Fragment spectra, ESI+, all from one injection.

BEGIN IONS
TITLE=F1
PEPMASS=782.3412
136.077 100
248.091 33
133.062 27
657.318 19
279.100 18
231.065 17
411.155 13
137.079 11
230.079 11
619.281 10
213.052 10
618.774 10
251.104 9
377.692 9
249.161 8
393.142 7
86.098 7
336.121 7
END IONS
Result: Fragments with one fitting formula: 136.077 C8H10NO+, 86.098 C5H12N+. Commonly read as 136.077 (tyrosine immonium), though other structures fit. Elutes at 3.8 min.

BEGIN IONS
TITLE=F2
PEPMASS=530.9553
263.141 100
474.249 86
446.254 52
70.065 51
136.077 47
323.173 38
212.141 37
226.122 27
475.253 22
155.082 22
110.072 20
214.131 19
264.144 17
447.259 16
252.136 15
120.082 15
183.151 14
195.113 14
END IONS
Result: Fragments with one fitting formula: 120.082 C8H10N+, 70.065 C4H8N+. Commonly read as 70.065 (proline immonium), though other structures fit. Elutes at 3.9 min.

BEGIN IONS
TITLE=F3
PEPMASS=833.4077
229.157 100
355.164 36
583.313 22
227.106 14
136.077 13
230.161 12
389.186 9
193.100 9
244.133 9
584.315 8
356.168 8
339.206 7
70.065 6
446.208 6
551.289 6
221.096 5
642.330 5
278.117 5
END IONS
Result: Fragments with one fitting formula: 136.077 C8H10NO+, 70.065 C4H8N+. Elutes at 3.8 min.

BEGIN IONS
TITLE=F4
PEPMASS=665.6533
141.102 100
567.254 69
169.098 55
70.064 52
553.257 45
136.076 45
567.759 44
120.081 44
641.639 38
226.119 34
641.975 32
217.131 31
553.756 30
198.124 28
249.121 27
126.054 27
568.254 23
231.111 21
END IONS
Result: Fragments with one fitting formula: 120.081 C8H10N+. Commonly read as 120.081 (phenylalanine immonium), though other structures fit. Elutes at 4.2 min.

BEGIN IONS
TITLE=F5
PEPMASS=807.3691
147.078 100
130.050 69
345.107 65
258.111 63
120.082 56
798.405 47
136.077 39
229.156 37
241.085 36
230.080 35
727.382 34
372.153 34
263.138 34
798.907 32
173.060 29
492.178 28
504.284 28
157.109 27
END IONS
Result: Fragments with one fitting formula: 136.077 C8H10NO+, 130.050 C5H8NO3+, 120.082 C8H10N+. Commonly read as 136.077 (tyrosine immonium), 120.082 (phenylalanine immonium), though other structures fit. Elutes at 3.9 min.

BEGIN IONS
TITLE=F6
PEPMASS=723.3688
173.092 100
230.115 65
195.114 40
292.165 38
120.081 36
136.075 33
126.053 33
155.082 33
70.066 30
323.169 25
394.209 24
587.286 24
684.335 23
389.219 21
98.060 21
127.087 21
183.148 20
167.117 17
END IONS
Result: Fragments with one fitting formula: 173.092 C7H13N2O3+, 120.081 C8H10N+, 70.066 C4H8N+. Commonly read as 120.081 (phenylalanine immonium), 70.066 (proline immonium), though other structures fit. Elutes at 4.1 min.

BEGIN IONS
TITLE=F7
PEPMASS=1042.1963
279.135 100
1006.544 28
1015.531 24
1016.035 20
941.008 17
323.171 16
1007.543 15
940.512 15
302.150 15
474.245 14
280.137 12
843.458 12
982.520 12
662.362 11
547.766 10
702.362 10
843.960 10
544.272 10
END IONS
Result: No confident match or formula. Elutes at 4.3 min.

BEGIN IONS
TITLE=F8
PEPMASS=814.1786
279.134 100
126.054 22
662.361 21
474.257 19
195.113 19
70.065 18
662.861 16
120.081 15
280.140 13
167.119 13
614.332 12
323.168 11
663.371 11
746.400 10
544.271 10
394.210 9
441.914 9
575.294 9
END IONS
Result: Fragments with one fitting formula: 167.119 C9H15N2O+, 120.081 C8H10N+, 70.065 C4H8N+. Commonly read as 120.081 (phenylalanine immonium), 70.065 (proline immonium), though other structures fit. Elutes at 4.2 min.

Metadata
Source: Homo sapiens
Instrument: maXis
Material: saliva
Time: time point 6
Extract: methanol
Method: Vials
Data set: SEED - Saliva Metabolomics
